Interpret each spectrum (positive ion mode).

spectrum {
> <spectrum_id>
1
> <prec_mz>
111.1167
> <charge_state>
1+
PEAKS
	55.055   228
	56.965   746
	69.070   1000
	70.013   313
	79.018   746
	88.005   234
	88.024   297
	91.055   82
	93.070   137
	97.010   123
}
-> Neutral losses: C3H6 to 69.070, C4H8 to 55.055. Composition C8H15+; not identified further. This scan alone may not settle the call. RT = 458 s

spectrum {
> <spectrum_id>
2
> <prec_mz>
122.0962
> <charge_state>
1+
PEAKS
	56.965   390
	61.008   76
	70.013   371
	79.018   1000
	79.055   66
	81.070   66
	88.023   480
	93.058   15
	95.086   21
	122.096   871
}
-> Composition C8H12N+; not identified further. This scan alone may not settle the call. Some main peaks are unassigned, so the spectrum may be mixed. RT = 458 s

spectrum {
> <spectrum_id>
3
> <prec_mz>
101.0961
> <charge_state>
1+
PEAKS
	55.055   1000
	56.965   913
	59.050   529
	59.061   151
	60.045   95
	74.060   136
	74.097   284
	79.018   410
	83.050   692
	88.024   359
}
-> Neutral losses: C3H6 to 59.050, C2H6O to 55.055. Ion formula probably C6H13O+. This scan alone may not settle the call. RT = 460 s

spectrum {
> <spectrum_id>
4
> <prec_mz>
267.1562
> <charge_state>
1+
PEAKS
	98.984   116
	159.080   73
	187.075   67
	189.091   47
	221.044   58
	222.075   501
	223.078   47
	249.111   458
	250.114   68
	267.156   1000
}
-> Ion formula probably C13H24NaO4+. Another ion of the same compound would help confirm this. RT = 460 s

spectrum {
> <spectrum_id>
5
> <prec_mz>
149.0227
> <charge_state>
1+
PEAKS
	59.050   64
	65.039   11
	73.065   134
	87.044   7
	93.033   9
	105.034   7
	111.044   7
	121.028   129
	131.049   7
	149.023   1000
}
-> Neutral losses: CO to 121.028. Composition C8H5O3+; not identified further. This scan alone may not settle the call. RT = 460 s

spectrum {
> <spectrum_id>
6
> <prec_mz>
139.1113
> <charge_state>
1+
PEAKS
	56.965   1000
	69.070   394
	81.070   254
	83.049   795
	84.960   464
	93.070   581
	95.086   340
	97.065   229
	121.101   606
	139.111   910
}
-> Neutral losses: H2O to 121.101, C3H6 to 97.065, C2H6O to 93.070, C4H8 to 83.049. Composition C9H15O+; not identified further. Estimated probability 1.00. RT = 461 s

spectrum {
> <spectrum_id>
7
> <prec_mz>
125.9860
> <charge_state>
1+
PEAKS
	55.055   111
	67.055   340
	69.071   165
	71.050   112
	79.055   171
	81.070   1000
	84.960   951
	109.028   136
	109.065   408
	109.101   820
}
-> Reads as calcium adduct ion (CaC3H4NO2+). This scan alone may not settle the call. Estimated probability 0.77. RT = 463 s

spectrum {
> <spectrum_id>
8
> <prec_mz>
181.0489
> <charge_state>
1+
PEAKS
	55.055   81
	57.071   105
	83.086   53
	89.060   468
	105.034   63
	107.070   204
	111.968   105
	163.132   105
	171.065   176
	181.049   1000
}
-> Ion formula probably C9H9O4+. RT = 463 s

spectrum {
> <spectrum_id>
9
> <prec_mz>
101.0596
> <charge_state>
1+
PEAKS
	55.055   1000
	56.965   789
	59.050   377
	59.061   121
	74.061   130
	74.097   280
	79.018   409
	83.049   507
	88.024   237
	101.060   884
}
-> Neutral losses: H2O to 83.049, C2H2O to 59.050, CH2O2 to 55.055. C5H9O2+; most likely C5H8O2 as [M+H]+. No structure assigned. RT = 463 s

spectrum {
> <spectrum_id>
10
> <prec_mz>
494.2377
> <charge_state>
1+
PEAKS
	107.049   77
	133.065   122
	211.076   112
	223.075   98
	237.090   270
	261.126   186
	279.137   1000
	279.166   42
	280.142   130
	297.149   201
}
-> Composition C25H36NO9+; not identified further. Some main peaks are unassigned, so the spectrum may be mixed. RT = 465 s

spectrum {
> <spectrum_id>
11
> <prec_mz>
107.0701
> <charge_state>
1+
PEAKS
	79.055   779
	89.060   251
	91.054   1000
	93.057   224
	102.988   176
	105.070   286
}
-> Neutral losses: H2O to 89.060. Composition C4H11O3+; not identified further. Some main peaks are unassigned, so the spectrum may be mixed. RT = 466 s

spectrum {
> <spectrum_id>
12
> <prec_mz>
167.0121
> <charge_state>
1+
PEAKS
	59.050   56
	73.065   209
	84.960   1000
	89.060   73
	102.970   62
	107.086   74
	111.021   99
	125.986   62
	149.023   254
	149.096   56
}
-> Likely inorganic or metal-containing ion. This scan alone may not settle the call. Estimated probability 0.78. RT = 466 s

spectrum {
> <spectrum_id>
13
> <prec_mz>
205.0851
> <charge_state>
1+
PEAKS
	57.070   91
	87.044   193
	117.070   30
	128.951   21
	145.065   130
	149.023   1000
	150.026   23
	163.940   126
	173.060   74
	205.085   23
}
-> Neutral losses: C4H8 to 149.023, C2H4O2 to 145.065. [M+H-H2O]+ of C12H14O4; best candidate, uncertain: Monobutyl phthalate, CCCCOC(=O)c1ccccc1C(=O)O. Estimated probability 0.65. RT = 466 s.
Structure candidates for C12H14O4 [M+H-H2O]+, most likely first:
Monobutyl phthalate, CCCCOC(=O)c1ccccc1C(=O)O (65%)
none of these (35%)

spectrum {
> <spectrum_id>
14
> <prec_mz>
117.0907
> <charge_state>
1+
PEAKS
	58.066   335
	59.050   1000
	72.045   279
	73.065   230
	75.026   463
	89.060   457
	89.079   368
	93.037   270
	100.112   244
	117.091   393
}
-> Neutral losses: C2H4 to 89.060. Composition C6H13O2+; not identified further. RT = 467 s

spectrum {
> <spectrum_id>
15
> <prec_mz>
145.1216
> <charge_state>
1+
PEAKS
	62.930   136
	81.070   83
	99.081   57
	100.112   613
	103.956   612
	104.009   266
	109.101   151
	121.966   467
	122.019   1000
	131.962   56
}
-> Neutral losses: 2 H2O to 109.101. C8H17O2+; most likely C8H16O2 as [M+H]+. No structure assigned. Some main peaks are unassigned, so the spectrum may be mixed. RT = 467 s

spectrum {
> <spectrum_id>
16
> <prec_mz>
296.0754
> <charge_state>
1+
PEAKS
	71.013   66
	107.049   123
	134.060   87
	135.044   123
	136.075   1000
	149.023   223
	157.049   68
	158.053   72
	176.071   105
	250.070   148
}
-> Neutral losses: CH2O2 to 250.070. [M+H]+ of C13H13NO7; best candidate, uncertain: O=C(O)C(Cc1ccc(O)cc1)NC(=O)C1OC1C(=O)O. Estimated probability 0.52. RT = 468 s.
Structure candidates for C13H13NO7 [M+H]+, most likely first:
O=C(O)C(Cc1ccc(O)cc1)NC(=O)C1OC1C(=O)O (52%)
none of these (48%)

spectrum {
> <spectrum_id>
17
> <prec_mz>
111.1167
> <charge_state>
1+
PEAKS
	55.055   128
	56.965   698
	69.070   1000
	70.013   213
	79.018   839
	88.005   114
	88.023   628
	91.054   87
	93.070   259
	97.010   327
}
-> Neutral losses: C3H6 to 69.070, C4H8 to 55.055. Ion formula probably C8H15+. This scan alone may not settle the call. Some main peaks are unassigned, so the spectrum may be mixed. RT = 469 s

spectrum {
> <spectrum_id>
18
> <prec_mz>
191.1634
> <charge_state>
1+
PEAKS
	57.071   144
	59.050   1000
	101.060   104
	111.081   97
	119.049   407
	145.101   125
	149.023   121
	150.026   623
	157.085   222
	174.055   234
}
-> Ion formula probably C10H23O3+. Some main peaks are unassigned, so the spectrum may be mixed. RT = 469 s

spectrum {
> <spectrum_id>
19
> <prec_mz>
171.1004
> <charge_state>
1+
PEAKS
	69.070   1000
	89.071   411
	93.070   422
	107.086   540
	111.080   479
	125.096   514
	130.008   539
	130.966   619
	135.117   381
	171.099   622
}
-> Neutral losses: CH2O2 to 125.096, C2H4O2 to 111.080, CH2O2 + H2O to 107.086. Fragments with one fitting formula: 125.096 C8H13O+, 111.080 C7H11O+, 107.086 C8H11+, 93.070 C7H9+, 69.070 C5H9+. Formula: undetermined. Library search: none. RT = 470 s

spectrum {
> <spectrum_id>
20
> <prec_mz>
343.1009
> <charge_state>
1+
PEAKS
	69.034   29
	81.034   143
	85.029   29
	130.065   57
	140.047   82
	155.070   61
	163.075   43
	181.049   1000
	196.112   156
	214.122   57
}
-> Neutral losses: C6H10O5 to 181.049. Tentatively COc1cc(C(=O)OCC2OC(O)C(O)C(O)C2O)cc(OC)c1O or a related isomer (C15H20O10, [M+H-H2O]+). Class: Tannins. Estimated probability 0.56. RT = 472 s.
Structure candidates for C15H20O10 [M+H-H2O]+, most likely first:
COc1cc(C(=O)OCC2OC(O)C(O)C(O)C2O)cc(OC)c1O (56%)
Benzoic acid + 1O, 2MeO, O-Hex, COc1cc(C(=O)OC2OC(CO)C(O)C(O)C2O)cc(OC)c1O (5%)
none of these (39%)

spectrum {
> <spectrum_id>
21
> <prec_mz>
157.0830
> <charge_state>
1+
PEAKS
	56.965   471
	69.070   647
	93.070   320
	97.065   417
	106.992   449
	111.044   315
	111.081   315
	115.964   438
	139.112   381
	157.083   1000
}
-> Ion formula probably C6H14NaO3+. This scan alone may not settle the call. Some main peaks are unassigned, so the spectrum may be mixed. RT = 473 s

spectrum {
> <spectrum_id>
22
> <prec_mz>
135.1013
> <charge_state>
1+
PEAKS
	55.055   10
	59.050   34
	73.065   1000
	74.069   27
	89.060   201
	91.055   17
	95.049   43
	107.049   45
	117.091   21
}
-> Neutral losses: C2H6O to 89.060. Likely 2-(2-Ethoxyethoxy)ethanol, CCOCCOCCO (C6H14O3, [M+H]+). Class: Organooxygen compounds. Estimated probability 0.80. RT = 473 s.
Structure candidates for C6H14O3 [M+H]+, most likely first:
2-(2-Ethoxyethoxy)ethanol, CCOCCOCCO (80%)
none of these (20%)

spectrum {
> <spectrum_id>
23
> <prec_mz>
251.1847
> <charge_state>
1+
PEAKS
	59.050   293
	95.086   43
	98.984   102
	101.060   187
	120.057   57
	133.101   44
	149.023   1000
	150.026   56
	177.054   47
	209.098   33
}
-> Fragments with one fitting formula: 59.050 C3H7O+. Formula: undetermined. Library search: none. RT = 474 s

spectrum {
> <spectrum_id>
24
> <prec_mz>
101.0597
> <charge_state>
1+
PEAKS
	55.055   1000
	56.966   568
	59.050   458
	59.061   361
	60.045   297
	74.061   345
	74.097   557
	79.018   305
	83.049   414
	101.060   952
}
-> Neutral losses: H2O to 83.049, C2H2O to 59.050, CH2O2 to 55.055. Composition C5H9O2+; not identified further. May be an in-source fragment. RT = 474 s

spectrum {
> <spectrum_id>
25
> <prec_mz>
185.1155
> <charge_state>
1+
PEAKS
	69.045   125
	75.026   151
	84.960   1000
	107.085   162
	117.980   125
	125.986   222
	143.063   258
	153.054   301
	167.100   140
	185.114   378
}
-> Composition C10H17O3+; not identified further. This scan alone may not settle the call. Some main peaks are unassigned, so the spectrum may be mixed. RT = 475 s

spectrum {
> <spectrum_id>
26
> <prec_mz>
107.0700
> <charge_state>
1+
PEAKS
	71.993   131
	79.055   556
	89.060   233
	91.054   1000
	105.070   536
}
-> Neutral losses: H2O to 89.060. Composition C4H11O3+; not identified further. Some main peaks are unassigned, so the spectrum may be mixed. RT = 476 s

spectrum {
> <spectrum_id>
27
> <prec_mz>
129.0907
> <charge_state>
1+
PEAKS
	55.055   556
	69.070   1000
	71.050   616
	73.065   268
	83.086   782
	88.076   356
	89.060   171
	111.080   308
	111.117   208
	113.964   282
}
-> Neutral losses: H2O to 111.080, CH2O2 to 83.086, C2H4O2 to 69.070. Fragments with one fitting formula: 88.076 C4H10NO+, 83.086 C6H11+, 71.050 C4H7O+, 69.070 C5H9+, 55.055 C4H7+. Formula: undetermined. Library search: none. RT = 478 s

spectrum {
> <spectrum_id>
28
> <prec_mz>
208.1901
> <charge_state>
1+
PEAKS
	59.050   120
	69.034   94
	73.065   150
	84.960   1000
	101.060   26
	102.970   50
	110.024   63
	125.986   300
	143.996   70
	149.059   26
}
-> Ion formula probably C10H26NO3+. This scan alone may not settle the call. Some main peaks are unassigned, so the spectrum may be mixed. RT = 478 s

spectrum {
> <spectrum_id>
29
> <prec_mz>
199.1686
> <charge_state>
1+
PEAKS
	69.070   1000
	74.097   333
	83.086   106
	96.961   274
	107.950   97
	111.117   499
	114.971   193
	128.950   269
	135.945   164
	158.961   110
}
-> Composition C12H23O2+; not identified further. This scan alone may not settle the call. Estimated probability 0.98. RT = 479 s

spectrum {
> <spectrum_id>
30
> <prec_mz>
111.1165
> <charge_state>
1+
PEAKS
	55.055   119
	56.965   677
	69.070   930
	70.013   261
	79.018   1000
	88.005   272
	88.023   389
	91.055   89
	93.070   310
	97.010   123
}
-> Neutral losses: C3H6 to 69.070, C4H8 to 55.055. Composition C8H15+; not identified further. This scan alone may not settle the call. Some main peaks are unassigned, so the spectrum may be mixed. RT = 479 s

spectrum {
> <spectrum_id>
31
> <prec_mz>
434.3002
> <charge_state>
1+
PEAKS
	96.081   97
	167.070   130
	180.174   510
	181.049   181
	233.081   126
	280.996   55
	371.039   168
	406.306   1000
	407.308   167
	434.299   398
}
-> Neutral losses: CO to 406.306. Ion formula probably C24H40N3O4+. Estimated probability 0.51. RT = 480 s

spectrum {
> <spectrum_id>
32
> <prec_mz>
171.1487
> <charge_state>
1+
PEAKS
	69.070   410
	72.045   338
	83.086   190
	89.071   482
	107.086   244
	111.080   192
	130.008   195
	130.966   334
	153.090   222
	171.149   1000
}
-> Tentatively 3-Cyclohexyl-1,1-dimethylurea, CN(C)C(=O)NC1CCCCC1 or a related isomer (C9H18N2O, [M+H]+). Estimated probability 0.52. RT = 480 s.
Structure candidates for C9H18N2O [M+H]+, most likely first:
3-Cyclohexyl-1,1-dimethylurea, CN(C)C(=O)NC1CCCCC1 (40%)
none of these (60%)

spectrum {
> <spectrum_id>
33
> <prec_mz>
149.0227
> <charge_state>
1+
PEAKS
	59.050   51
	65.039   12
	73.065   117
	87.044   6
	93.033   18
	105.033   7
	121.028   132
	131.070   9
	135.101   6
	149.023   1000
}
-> Neutral losses: CO to 121.028. Composition C8H5O3+; not identified further. May be an in-source fragment. RT = 481 s

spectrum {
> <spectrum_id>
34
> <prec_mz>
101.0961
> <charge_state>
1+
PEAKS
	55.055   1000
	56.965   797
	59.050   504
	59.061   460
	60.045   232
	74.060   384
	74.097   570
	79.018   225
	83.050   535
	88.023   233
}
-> Neutral losses: C3H6 to 59.050, C2H6O to 55.055. Ion formula probably C6H13O+. This scan alone may not settle the call. Some main peaks are unassigned, so the spectrum may be mixed. RT = 481 s

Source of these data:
The study covers: Bacteria, Fungi
Mass spectrometer: Q Exactive Plus
Sample: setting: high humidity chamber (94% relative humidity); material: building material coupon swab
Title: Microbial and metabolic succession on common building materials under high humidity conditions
Tags: metabolomics, built environment
MassIVE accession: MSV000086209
